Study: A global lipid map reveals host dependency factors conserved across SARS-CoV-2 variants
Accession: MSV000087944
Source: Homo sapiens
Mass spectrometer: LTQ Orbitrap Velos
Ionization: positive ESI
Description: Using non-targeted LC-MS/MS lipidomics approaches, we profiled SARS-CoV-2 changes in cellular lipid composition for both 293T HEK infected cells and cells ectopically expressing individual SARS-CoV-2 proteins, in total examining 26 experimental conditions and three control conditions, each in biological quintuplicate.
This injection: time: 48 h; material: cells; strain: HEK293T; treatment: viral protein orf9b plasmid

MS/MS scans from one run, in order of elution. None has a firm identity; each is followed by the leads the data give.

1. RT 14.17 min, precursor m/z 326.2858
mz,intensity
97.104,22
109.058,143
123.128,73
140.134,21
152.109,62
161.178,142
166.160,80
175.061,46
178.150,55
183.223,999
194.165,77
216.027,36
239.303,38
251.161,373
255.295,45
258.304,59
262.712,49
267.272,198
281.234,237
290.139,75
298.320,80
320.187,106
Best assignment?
Ion formula probably C23H36N+. A better scan would help confirm this. Much of the strong signal is not assigned to this ion.

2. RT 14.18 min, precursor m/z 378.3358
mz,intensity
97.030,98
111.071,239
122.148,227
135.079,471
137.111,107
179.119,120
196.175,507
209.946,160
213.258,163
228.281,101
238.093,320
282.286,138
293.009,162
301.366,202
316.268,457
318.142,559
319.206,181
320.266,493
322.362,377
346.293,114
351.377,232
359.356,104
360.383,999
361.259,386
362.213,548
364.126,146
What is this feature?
Ion formula probably C22H45NNaO2+. Another ion of the same compound would help confirm this. Much of the strong signal is not assigned to this ion.

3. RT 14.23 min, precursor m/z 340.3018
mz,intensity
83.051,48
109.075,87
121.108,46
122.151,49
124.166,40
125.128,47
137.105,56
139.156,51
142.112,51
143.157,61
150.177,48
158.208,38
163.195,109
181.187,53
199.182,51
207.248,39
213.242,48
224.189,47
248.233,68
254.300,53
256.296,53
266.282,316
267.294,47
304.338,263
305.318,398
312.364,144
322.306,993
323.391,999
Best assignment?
Ion formula probably C24H38N+. A better scan would help confirm this. Much of the strong signal is not assigned to this ion.

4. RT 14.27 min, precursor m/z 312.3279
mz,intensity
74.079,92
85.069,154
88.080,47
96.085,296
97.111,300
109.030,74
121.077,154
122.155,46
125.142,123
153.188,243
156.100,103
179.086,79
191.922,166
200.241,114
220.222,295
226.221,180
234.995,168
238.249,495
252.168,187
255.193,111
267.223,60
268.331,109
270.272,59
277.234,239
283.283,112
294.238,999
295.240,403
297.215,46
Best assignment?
Ion formula probably C20H42NO+. A better scan would help confirm this. Much of the strong signal is not assigned to this ion.

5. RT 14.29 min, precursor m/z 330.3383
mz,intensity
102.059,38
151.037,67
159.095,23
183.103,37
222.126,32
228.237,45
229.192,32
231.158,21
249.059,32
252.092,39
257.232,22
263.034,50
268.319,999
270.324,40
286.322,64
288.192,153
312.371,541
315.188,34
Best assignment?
Ion formula probably C20H44NO2+.

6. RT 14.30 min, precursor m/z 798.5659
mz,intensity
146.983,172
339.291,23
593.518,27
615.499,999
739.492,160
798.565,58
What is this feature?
C42H82NNaO9P+; most likely C42H82NO9P as [M+Na]+. No structure assigned. Confidence 0.76.
Peak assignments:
- 798.565 precursor
- 739.492 C39H73NaO9P+ (loss of C3H9N)
- 146.983 C2H5NaO4P+

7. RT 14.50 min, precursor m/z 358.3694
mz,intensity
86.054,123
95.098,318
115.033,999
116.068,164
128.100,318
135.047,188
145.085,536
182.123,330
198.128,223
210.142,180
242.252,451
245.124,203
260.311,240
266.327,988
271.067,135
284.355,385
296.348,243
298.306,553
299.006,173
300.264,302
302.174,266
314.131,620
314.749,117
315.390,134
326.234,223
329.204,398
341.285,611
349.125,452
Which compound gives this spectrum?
Ion formula probably C22H48NO2+. Much of the strong signal is not assigned to this ion.

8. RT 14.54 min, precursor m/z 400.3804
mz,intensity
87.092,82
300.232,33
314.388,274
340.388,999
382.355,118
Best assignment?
Ion formula probably C24H50NO3+. Much of the strong signal is not assigned to this ion.

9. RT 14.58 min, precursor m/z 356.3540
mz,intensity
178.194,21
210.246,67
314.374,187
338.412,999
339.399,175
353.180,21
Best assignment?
Composition C22H46NO2+; not identified further. A better scan would help confirm this. Much of the strong signal is not assigned to this ion.

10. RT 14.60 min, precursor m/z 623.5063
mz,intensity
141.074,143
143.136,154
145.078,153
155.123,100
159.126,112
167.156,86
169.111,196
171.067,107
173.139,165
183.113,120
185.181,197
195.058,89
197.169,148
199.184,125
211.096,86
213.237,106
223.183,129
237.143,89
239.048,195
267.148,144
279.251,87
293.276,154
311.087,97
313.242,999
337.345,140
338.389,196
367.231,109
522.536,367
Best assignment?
Ion formula probably C41H67O4+. A better scan would help confirm this. Much of the strong signal is not assigned to this ion.

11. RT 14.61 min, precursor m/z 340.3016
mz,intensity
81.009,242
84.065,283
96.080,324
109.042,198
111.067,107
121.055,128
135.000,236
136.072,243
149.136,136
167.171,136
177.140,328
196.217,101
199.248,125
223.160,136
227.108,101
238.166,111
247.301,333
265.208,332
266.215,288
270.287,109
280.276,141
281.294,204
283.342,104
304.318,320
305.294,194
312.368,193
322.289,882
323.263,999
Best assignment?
Ion formula probably C24H38N+. A better scan would help confirm this. Much of the strong signal is not assigned to this ion.

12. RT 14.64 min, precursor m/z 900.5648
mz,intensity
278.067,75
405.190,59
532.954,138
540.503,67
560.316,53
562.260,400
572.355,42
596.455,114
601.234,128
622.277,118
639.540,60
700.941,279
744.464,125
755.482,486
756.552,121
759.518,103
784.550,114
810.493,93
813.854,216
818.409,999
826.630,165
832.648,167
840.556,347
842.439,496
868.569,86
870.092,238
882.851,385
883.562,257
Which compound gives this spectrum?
Ion formula probably C47H83NO13P+. A better scan would help confirm this. Much of the strong signal is not assigned to this ion.

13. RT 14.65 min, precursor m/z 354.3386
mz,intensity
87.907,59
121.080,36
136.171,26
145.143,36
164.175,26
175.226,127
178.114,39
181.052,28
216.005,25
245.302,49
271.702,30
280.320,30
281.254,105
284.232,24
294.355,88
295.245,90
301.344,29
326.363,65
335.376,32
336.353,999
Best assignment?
Composition C22H44NO2+; not identified further. A better scan would help confirm this. Much of the strong signal is not assigned to this ion.

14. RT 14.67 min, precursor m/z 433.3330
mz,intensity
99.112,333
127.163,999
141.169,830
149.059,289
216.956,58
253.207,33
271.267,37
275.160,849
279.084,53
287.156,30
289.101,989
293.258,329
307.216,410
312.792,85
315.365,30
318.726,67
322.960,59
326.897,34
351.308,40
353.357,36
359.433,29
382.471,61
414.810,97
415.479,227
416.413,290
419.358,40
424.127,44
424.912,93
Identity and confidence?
Composition C27H45O4+; not identified further. A better scan would help confirm this. Much of the strong signal is not assigned to this ion.

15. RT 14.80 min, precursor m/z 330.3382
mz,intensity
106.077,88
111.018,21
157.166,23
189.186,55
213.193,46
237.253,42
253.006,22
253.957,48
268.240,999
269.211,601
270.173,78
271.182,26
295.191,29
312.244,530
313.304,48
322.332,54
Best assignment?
Ion formula probably C20H44NO2+. Much of the strong signal is not assigned to this ion.

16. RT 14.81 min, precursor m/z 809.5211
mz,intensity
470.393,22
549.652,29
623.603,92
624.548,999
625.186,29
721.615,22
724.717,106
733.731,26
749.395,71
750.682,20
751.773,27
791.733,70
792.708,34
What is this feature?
Ion formula probably C41H78O13P+. Another ion of the same compound would help confirm this.

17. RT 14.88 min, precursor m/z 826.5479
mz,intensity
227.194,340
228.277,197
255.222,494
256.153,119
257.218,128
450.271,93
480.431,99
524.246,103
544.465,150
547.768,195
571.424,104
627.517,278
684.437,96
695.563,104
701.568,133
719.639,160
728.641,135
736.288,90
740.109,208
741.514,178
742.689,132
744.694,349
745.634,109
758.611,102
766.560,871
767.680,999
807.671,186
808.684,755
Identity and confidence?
Ion formula probably C41H81NO13P+. Another ion of the same compound would help confirm this.

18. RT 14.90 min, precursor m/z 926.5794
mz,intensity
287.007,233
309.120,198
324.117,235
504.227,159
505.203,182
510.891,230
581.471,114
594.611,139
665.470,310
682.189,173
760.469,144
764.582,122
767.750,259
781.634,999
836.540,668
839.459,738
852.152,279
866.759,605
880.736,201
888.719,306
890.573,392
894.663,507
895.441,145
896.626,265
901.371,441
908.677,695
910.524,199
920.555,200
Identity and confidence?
Ion formula probably C49H85NO13P+. A better scan would help confirm this.

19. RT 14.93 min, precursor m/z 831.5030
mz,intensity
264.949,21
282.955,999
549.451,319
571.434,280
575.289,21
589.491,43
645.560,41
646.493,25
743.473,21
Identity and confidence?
Ion formula probably C41H77NaO13P+. A better scan would help confirm this.
